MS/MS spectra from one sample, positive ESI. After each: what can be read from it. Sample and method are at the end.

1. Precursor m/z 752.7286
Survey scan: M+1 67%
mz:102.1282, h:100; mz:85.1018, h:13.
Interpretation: Ion formula probably C51H94NO2+. Estimated probability 0.72. It comes off at 1731 s. Energy setting: 30.
Annotated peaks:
- 85.1018 C6H13+

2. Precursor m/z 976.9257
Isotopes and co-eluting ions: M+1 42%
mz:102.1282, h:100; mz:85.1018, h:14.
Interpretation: Ion formula probably C62H122NO6+. Estimated probability 0.82. It comes off at 1739 s. Energy setting: 30.
Annotated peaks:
- 85.1018 C6H13+

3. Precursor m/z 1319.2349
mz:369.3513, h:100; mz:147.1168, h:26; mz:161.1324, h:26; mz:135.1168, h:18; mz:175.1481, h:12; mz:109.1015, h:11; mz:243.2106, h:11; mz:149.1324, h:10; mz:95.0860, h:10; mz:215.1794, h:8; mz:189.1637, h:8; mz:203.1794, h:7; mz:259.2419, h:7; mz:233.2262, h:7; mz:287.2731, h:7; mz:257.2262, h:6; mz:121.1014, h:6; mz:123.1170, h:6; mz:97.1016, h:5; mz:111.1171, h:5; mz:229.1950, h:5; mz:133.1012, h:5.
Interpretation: Probably CE 18:1, C45H78O2, as [2M+NH4]+. This ion alone may not settle the call. Estimated probability 0.83. It comes off at 1730 s. Energy setting: 30.
Annotated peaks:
- 369.3513 C27H45+
- 287.2731 C21H35+
- 259.2419 C19H31+
- 257.2262 C19H29+
- 243.2106 C18H27+
- 233.2262 C17H29+
- 229.1950 C17H25+
- 215.1794 C16H23+
- 203.1794 C15H23+
- 189.1637 C14H21+
- 175.1481 C13H19+
- 161.1324 C12H17+
- 149.1324 C11H17+
- 147.1168 C11H15+
- 135.1168 C10H15+
- 133.1012 C10H13+
- 123.1170 C9H15+
- 121.1014 C9H13+
- 111.1171 C8H15+
- 109.1015 C8H13+
- 97.1016 C7H13+
- 95.0860 C7H11+

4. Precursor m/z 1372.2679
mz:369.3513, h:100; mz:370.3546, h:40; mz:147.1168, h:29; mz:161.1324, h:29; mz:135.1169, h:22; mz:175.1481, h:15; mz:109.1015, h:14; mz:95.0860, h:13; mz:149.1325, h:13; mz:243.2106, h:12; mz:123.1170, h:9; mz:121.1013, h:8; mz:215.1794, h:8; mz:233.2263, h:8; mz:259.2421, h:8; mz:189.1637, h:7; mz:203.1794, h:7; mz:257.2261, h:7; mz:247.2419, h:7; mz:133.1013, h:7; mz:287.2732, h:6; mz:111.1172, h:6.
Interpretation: Low-mass fragments fit 161.1324 C12H17+, 149.1325 C11H17+, 147.1168 C11H15+, 135.1169 C10H15+, 133.1013 C10H13+, 123.1170 C9H15+, 121.1013 C9H13+, 111.1172 C8H15+, 109.1015 C8H13+, 95.0860 C7H11+. It comes off at 1734 s. Energy setting: 30.

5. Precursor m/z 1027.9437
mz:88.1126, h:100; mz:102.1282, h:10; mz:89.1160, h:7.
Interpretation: Low-mass fragments fit 102.1282 C6H16N+, 88.1126 C5H14N+. It comes off at 1727 s. Energy setting: 30.

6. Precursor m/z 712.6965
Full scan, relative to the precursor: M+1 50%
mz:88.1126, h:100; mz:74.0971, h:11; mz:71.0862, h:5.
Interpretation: Ion formula probably C48H90NO2+. Estimated probability 0.82. It comes off at 1741 s. Energy setting: 30.
Annotated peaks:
- 71.0862 C5H11+

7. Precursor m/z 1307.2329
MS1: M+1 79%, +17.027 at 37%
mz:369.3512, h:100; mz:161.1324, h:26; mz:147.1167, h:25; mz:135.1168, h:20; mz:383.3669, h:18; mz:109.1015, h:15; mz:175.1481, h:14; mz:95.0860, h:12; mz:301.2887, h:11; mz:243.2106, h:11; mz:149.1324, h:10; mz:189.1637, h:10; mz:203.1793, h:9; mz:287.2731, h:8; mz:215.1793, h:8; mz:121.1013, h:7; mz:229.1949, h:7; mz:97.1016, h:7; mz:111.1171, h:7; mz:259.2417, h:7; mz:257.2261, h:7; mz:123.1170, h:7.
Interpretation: Low-mass fragments fit 161.1324 C12H17+, 149.1324 C11H17+, 147.1167 C11H15+, 135.1168 C10H15+, 123.1170 C9H15+, 121.1013 C9H13+, 111.1171 C8H15+, 109.1015 C8H13+, 97.1016 C7H13+, 95.0860 C7H11+. It comes off at 1741 s. Energy setting: 30.

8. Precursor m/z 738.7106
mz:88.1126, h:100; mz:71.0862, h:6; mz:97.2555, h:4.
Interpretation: Ion formula probably C50H92NO2+. Estimated probability 0.70. It comes off at 1731 s. Energy setting: 30.
Annotated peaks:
- 88.1126 C5H14N+
- 71.0862 C5H11+

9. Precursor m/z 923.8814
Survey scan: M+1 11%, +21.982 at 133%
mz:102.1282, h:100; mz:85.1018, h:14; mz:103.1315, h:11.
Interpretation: Low-mass fragments fit 102.1282 C6H16N+, 85.1018 C6H13+. It comes off at 1726 s. Energy setting: 30.

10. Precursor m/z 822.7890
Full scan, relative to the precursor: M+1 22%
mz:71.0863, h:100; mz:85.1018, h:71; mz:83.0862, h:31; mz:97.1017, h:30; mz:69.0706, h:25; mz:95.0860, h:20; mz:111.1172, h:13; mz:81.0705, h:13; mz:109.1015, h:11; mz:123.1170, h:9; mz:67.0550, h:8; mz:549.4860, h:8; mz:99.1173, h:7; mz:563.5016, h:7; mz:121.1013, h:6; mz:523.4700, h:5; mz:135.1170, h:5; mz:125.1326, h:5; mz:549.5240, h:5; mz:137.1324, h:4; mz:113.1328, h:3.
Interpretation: Ion formula probably C52H104NO5+. It comes off at 1727 s. Energy setting: 30.
Annotated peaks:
- 549.5240 C36H69O3+
- 523.4700 C33H63O4+
- 137.1324 C10H17+
- 135.1170 C10H15+
- 125.1326 C9H17+
- 123.1170 C9H15+
- 121.1013 C9H13+
- 111.1172 C8H15+
- 109.1015 C8H13+
- 99.1173 C7H15+
- 97.1017 C7H13+
- 95.0860 C7H11+
- 85.1018 C6H13+
- 83.0862 C6H11+
- 81.0705 C6H9+
- 71.0863 C5H11+
- 69.0706 C5H9+
- 67.0550 C5H7+

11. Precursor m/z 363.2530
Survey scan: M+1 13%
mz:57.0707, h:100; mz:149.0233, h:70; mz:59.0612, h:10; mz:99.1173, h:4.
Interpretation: Tentatively Diheptyl phthalate, CCCCCCCOC(=O)c1ccccc1C(=O)OCCCCCCC or a related isomer (C22H34O4, [M+H]+). Likely class: Benzene and substituted derivatives. Estimated probability 0.65. It comes off at 1738 s. Energy setting: 30.
Annotated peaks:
- 149.0233 C8H5O3+
- 57.0707 C4H9+
Structure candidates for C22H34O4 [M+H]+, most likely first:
- Diisoheptyl phthalate, CC(C)CCCCOC(=O)c1ccccc1C(=O)OCCCCC(C)C (0.30)
- Diheptyl phthalate, CCCCCCCOC(=O)c1ccccc1C(=O)OCCCCCCC (0.13)
- bis(4,4-dimethylpentyl) benzene-1,2-dicarboxylate, CC(C)(C)CCCOC(=O)c1ccccc1C(=O)OCCCC(C)(C)C (0.08)
- bis(2-ethylpentyl) benzene-1,2-dicarboxylate, CCCC(CC)COC(=O)c1ccccc1C(=O)OCC(CC)CCC (0.05)
- bis(4-methylhexyl) benzene-1,2-dicarboxylate, CCC(C)CCCOC(=O)c1ccccc1C(=O)OCCCC(C)CC (0.05)
- none of these (0.39)

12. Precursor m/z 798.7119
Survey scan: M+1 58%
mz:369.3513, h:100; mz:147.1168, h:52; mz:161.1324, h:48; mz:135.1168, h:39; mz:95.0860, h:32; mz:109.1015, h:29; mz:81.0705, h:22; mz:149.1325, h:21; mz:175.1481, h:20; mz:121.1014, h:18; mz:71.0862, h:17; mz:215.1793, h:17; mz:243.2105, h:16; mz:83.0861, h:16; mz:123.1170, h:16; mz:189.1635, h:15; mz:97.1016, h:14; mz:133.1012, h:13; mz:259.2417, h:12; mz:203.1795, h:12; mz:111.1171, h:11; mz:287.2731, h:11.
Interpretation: Probably CE 28:6, C55H88O2, as [M+NH4]+. Estimated probability 0.78. It comes off at 1741 s. Energy setting: 30.
Annotated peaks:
- 369.3513 C27H45+
- 287.2731 C21H35+
- 259.2417 C19H31+
- 243.2105 C18H27+
- 215.1793 C16H23+
- 203.1795 C15H23+
- 189.1635 C14H21+
- 175.1481 C13H19+
- 161.1324 C12H17+
- 149.1325 C11H17+
- 147.1168 C11H15+
- 135.1168 C10H15+
- 133.1012 C10H13+
- 123.1170 C9H15+
- 121.1014 C9H13+
- 111.1171 C8H15+
- 109.1015 C8H13+
- 97.1016 C7H13+
- 95.0860 C7H11+
- 83.0861 C6H11+
- 81.0705 C6H9+
- 71.0862 C5H11+

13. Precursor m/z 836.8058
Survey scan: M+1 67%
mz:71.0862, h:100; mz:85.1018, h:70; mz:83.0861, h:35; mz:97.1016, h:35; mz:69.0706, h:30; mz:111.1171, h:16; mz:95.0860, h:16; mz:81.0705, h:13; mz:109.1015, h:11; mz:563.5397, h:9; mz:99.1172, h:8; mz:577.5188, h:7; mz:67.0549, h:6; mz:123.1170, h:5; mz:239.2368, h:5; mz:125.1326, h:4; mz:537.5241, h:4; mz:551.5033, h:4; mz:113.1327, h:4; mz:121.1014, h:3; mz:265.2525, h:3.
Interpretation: C53H106NO5+; most likely C53H102O5 as [M+NH4]+. No structure assigned. Estimated probability 0.88. It comes off at 1736 s. Energy setting: 30.
Annotated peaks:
- 563.5397 C37H71O3+
- 551.5033 C35H67O4+
- 537.5241 C35H69O3+
- 239.2368 C16H31O+
- 125.1326 C9H17+
- 123.1170 C9H15+
- 113.1327 C8H17+
- 111.1171 C8H15+
- 109.1015 C8H13+
- 99.1172 C7H15+
- 97.1016 C7H13+
- 95.0860 C7H11+
- 85.1018 C6H13+
- 83.0861 C6H11+
- 81.0705 C6H9+
- 71.0862 C5H11+
- 69.0706 C5H9+
- 67.0549 C5H7+

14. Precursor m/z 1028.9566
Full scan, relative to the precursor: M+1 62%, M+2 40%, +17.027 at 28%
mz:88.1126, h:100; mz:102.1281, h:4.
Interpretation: Ion formula probably C66H126NO6+. A better scan would help confirm this. Estimated probability 0.78. It comes off at 1741 s. Energy setting: 30.

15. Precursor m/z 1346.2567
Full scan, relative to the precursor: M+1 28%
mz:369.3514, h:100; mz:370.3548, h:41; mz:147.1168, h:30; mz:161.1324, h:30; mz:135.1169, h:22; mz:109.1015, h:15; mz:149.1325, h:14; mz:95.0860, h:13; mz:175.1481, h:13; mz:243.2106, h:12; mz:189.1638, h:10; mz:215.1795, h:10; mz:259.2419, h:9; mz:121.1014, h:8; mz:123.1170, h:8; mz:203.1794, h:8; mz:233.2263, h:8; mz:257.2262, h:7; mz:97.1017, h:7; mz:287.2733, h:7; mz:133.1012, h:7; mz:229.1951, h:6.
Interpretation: Low-mass fragments fit 161.1324 C12H17+, 149.1325 C11H17+, 147.1168 C11H15+, 135.1169 C10H15+, 133.1012 C10H13+, 123.1170 C9H15+, 121.1014 C9H13+, 109.1015 C8H13+, 97.1017 C7H13+, 95.0860 C7H11+. It comes off at 1731 s. Energy setting: 30.

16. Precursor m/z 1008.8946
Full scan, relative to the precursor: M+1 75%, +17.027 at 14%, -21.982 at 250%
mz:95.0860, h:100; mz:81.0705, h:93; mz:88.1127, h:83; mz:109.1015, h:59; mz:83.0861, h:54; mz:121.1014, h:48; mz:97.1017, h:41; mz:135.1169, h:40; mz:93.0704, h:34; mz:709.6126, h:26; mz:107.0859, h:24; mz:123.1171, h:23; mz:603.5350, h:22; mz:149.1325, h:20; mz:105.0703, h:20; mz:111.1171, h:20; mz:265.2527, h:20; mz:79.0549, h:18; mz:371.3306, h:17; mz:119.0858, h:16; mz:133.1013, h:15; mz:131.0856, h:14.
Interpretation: Ion formula probably C65H118NO6+. Estimated probability 0.69. It comes off at 1725 s. Energy setting: 30.
Annotated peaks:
- 709.6126 C47H81O4+
- 603.5350 C39H71O4+
- 371.3306 C26H43O+
- 265.2527 C18H33O+
- 149.1325 C11H17+
- 135.1169 C10H15+
- 133.1013 C10H13+
- 131.0856 C10H11+
- 123.1171 C9H15+
- 121.1014 C9H13+
- 119.0858 C9H11+
- 111.1171 C8H15+
- 109.1015 C8H13+
- 107.0859 C8H11+
- 105.0703 C8H9+
- 97.1017 C7H13+
- 95.0860 C7H11+
- 93.0704 C7H9+
- 83.0861 C6H11+
- 81.0705 C6H9+
- 79.0549 C6H7+

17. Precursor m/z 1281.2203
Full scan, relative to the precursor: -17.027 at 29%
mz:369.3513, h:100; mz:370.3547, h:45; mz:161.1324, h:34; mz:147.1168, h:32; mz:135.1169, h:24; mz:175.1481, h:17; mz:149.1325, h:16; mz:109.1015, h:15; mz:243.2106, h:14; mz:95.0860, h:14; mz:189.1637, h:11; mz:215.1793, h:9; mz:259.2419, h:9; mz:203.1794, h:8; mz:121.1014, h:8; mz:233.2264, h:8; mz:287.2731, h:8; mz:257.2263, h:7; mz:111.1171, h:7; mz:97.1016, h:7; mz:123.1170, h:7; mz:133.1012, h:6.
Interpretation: Low-mass fragments fit 161.1324 C12H17+, 149.1325 C11H17+, 147.1168 C11H15+, 135.1169 C10H15+, 133.1012 C10H13+, 123.1170 C9H15+, 121.1014 C9H13+, 111.1171 C8H15+, 109.1015 C8H13+, 97.1016 C7H13+, 95.0860 C7H11+. It comes off at 1743 s. Energy setting: 30.

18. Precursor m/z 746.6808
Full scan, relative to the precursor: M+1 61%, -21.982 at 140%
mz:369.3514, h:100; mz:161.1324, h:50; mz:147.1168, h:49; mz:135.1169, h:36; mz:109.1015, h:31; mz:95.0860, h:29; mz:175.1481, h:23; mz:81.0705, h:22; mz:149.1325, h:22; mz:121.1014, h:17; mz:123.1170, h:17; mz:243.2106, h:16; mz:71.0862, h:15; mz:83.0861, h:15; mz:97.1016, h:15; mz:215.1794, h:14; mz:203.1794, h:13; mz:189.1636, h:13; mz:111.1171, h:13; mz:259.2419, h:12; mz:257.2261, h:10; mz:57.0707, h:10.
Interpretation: A weak lead: CE 24:4, C51H84O2, [M+NH4]+. Estimated probability 0.66. It comes off at 1734 s. Energy setting: 30.
Annotated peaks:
- 369.3514 C27H45+
- 259.2419 C19H31+
- 257.2261 C19H29+
- 243.2106 C18H27+
- 215.1794 C16H23+
- 203.1794 C15H23+
- 189.1636 C14H21+
- 175.1481 C13H19+
- 161.1324 C12H17+
- 149.1325 C11H17+
- 147.1168 C11H15+
- 135.1169 C10H15+
- 123.1170 C9H15+
- 121.1014 C9H13+
- 111.1171 C8H15+
- 109.1015 C8H13+
- 97.1016 C7H13+
- 95.0860 C7H11+
- 83.0861 C6H11+
- 81.0705 C6H9+
- 71.0862 C5H11+
- 57.0707 C4H9+

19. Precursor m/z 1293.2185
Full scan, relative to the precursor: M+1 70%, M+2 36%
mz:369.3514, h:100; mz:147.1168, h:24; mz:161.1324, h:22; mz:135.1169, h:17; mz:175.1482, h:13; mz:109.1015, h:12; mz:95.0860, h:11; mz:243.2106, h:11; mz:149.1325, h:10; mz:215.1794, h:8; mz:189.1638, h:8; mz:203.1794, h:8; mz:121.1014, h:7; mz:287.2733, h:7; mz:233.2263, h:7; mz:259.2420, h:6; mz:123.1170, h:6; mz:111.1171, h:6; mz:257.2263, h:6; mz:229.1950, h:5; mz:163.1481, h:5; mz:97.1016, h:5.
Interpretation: Low-mass fragments fit 161.1324 C12H17+, 149.1325 C11H17+, 147.1168 C11H15+, 135.1169 C10H15+, 123.1170 C9H15+, 121.1014 C9H13+, 111.1171 C8H15+, 109.1015 C8H13+, 95.0860 C7H11+. It comes off at 1731 s. Energy setting: 30.

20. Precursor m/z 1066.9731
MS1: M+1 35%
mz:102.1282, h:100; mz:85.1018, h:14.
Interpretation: Ion formula probably C69H128NO6+. A better scan would help confirm this. Estimated probability 0.79. It comes off at 1727 s. Energy setting: 30.
Annotated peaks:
- 85.1018 C6H13+

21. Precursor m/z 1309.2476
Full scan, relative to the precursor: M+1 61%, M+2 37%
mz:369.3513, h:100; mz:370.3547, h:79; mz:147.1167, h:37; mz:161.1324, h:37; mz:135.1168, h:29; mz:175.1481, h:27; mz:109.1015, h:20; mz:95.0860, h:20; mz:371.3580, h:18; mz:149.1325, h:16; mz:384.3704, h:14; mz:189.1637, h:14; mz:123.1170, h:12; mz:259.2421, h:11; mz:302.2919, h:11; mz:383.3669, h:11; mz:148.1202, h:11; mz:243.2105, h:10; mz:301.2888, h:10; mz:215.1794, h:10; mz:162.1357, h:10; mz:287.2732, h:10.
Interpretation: Low-mass fragments fit 161.1324 C12H17+, 149.1325 C11H17+, 147.1167 C11H15+, 135.1168 C10H15+, 123.1170 C9H15+, 109.1015 C8H13+, 95.0860 C7H11+. It comes off at 1741 s. Energy setting: 30.

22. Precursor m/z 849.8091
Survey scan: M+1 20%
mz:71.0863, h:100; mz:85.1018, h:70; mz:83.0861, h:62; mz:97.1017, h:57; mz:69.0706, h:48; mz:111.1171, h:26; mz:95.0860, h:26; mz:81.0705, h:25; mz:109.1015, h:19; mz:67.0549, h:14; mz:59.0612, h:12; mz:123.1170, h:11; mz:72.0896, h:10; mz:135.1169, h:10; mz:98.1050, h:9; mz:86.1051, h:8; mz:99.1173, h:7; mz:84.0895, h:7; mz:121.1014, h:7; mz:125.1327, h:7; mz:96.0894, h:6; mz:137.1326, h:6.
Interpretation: Low-mass fragments fit 137.1326 C10H17+, 135.1169 C10H15+, 125.1327 C9H17+, 123.1170 C9H15+, 121.1014 C9H13+, 111.1171 C8H15+, 109.1015 C8H13+, 99.1173 C7H15+, 97.1017 C7H13+, 95.0860 C7H11+, 85.1018 C6H13+, 83.0861 C6H11+, 81.0705 C6H9+, 71.0863 C5H11+, 69.0706 C5H9+, 67.0549 C5H7+. It comes off at 1727 s. Energy setting: 30.

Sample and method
Organism or sample type: Homo sapiens
MS platform: Thermo Q Exactive Orbitrap
Study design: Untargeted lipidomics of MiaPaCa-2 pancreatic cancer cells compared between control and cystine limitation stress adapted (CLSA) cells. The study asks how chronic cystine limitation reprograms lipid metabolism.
Sample metadata: material: pancreatic cancer cells; strain: MiaPaCa-2; extract: methanol/MTBE/water lipid extraction (upper MTBE phase); chromatography: Reversed phase; Cadenza CD-C18 HPLC column (3.0 μm) 2.0 mm i.d. x 150 mm length (Imtakt, CD025)
Data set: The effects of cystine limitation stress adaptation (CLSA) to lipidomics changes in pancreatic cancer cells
